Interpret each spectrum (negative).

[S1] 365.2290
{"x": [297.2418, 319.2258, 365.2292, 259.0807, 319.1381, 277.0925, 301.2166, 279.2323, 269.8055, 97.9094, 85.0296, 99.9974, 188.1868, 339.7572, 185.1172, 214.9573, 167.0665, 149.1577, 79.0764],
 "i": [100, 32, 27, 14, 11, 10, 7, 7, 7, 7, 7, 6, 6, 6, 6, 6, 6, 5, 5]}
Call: Reads as metal adduct ion. Confidence 0.54. Retention time: 2.1 min. CE 35.

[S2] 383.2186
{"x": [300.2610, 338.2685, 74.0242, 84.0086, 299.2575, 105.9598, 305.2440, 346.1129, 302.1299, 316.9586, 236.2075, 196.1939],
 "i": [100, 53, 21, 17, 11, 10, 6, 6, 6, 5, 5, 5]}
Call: Not annotated. Retention time: 2.1 min. CE 35.

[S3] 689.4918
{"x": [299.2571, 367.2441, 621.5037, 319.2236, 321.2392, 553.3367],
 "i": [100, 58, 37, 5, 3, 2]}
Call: Tentative formulas, best first: C48H65O3-, score 0.13. Retention time: 2.1 min. CE 35.

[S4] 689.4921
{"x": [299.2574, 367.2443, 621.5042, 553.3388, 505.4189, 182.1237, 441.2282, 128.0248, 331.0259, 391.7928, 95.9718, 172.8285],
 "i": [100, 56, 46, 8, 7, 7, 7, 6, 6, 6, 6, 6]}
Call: Tentative formulas, best first: C41H70O6P-, score 0.42. Retention time: 2.2 min. CE 35.

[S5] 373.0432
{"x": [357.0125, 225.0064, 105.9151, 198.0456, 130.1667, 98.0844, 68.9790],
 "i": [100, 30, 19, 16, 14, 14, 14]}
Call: Tentative formulas, best first: C16H13N4O3S2-, score 0.27. Retention time: 2.2 min. CE 35.

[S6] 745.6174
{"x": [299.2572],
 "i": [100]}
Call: Tentative formulas, best first: C43H86O7P-, score 0.21; C42H86N2O6P-, score 0.08. Retention time: 2.2 min. CE 35.

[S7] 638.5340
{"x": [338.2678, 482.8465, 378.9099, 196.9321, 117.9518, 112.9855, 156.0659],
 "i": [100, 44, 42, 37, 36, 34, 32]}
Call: Reads as inorganic or metal-containing ion. Confidence 0.65. Retention time: 2.2 min. CE 35.

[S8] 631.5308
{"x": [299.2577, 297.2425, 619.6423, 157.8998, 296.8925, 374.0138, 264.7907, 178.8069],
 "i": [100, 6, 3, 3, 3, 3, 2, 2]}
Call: Tentative formulas, best first: C40H71O5-, score 0.52. Under C40H71O5-: main product ions: 299.2577 C18H35O3-, 297.2425 C18H33O3-. Retention time: 2.2 min. CE 35.

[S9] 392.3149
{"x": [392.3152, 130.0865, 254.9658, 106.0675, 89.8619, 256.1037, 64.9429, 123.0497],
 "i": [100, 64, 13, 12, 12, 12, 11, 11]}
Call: The ion is C24H42NO3-. This scan alone may not settle the call. Retention time: 2.2 min. CE 35.

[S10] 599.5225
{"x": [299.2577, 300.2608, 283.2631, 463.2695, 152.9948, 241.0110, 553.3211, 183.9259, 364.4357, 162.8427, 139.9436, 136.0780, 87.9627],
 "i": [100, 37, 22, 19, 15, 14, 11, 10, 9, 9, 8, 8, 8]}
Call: The ion is C36H71O6-. This scan alone may not settle the call. Confidence 0.97. The spectrum may be mixed. Retention time: 2.2 min. CE 35.
Fragment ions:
299.2577: C18H35O3-
283.2631: C18H35O2-

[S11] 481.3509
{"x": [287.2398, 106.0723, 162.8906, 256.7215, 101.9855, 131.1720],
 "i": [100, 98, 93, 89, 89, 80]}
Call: The ion is C28H49O6-. This scan alone may not settle the call. The spectrum may be mixed. Retention time: 2.2 min. CE 35.

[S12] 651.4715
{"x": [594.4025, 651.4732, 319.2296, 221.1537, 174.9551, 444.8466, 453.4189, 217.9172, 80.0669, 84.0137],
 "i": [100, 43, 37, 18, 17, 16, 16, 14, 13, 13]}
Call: A weak lead: SM 27:0;O2, C32H67N2O6P, [M+HCOO]-. This scan alone may not settle the call. Confidence 0.69. Retention time: 2.2 min. CE 35.
Fragment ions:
651.4732: C33H68N2O8P- precursor
221.1537: C14H21O2-
174.9551: C3N2O5P-

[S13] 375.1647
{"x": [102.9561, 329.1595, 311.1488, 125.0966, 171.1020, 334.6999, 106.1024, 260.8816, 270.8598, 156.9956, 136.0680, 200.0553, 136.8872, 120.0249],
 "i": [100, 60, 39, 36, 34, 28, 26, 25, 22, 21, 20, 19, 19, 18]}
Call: Tentative composition C17H27O9-. This scan alone may not settle the call. Some main peaks are unassigned, so the spectrum may be mixed. The spectrum may be mixed. Retention time: 2.3 min. CE 35.

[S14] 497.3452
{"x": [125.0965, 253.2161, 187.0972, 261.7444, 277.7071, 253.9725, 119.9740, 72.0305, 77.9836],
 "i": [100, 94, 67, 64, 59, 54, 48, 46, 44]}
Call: The ion is C28H49O7-. This scan alone may not settle the call. Some main peaks are unassigned, so the spectrum may be mixed. Retention time: 2.3 min. CE 35.

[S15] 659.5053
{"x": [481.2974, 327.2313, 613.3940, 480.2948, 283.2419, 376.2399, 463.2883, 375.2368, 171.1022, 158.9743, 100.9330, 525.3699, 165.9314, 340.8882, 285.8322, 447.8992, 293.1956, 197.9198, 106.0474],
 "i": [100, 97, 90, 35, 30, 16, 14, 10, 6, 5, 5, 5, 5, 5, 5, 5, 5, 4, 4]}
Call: Tentative composition C36H72N2O6P-. This scan alone may not settle the call. Some main peaks are unassigned, so the spectrum may be mixed. The spectrum may be mixed. Retention time: 2.3 min. CE 35.

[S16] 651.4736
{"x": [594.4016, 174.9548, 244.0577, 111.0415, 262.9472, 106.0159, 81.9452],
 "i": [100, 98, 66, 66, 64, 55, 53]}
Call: A weak lead: SM 27:0;O2, C32H67N2O6P, [M+HCOO]-. This scan alone may not settle the call. Confidence 0.69. The spectrum may be mixed. Retention time: 2.3 min. CE 35.
Fragment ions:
244.0577: C6H15NO7P-
174.9548: C3N2O5P-

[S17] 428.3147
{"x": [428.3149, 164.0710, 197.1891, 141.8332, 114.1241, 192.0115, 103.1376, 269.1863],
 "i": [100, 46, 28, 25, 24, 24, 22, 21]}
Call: The ion is C27H42NO3-. This scan alone may not settle the call. Retention time: 2.3 min. CE 35.

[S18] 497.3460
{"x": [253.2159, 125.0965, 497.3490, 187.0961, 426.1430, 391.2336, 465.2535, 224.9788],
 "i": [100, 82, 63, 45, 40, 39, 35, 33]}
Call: Tentative composition C28H49O7-. Retention time: 2.3 min. CE 35.
Fragment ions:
497.3490: C28H49O7- precursor
253.2159: C16H29O2-
187.0961: C9H15O4-
125.0965: C8H13O-

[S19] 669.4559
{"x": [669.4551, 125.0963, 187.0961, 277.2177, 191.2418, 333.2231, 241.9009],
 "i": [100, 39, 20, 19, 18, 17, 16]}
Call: Tentative composition C37H65O10-. Retention time: 2.3 min. CE 35.
Fragment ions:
669.4551: C37H65O10- precursor
333.2231: C24H29O-
277.2177: C18H29O2-
187.0961: C9H15O4-
125.0963: C8H13O-

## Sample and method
Source: Homo sapiens
Instrument: Obitrap ID-X Tribrid
Sample: time: 2-10 days (fresh, pre-placement); decomposition stage: Fresh; method: HILIC, negative ESI, metabolomics; clinical group: deceased body donor; material: tibial bone
Title: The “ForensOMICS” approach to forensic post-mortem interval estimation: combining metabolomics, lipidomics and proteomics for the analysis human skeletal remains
